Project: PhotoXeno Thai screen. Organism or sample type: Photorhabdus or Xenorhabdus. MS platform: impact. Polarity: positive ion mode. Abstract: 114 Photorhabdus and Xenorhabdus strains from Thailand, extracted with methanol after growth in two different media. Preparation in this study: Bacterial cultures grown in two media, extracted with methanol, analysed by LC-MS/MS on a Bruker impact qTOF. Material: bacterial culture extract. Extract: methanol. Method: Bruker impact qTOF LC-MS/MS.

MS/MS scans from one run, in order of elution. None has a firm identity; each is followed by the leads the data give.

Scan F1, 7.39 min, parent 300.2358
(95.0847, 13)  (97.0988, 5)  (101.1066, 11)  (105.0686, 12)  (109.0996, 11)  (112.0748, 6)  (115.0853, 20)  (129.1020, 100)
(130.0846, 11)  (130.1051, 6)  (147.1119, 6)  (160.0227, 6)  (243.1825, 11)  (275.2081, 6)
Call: Fragments with one fitting formula: 115.0853 C5H11N2O+, 101.1066 C5H13N2+, 97.0988 C7H13+. No confident formula. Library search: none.

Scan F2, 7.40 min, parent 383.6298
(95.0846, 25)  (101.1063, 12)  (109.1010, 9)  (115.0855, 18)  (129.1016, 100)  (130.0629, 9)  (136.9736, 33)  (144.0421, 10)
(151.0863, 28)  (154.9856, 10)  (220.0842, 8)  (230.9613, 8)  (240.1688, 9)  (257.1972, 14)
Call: Fragments with one fitting formula: 115.0855 C5H11N2O+, 101.1063 C5H13N2+. No confident formula. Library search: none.

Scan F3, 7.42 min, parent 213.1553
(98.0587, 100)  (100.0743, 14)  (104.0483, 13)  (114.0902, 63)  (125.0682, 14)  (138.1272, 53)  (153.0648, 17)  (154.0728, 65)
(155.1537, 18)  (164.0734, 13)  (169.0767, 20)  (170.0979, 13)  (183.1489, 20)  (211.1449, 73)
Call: No confident formula. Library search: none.
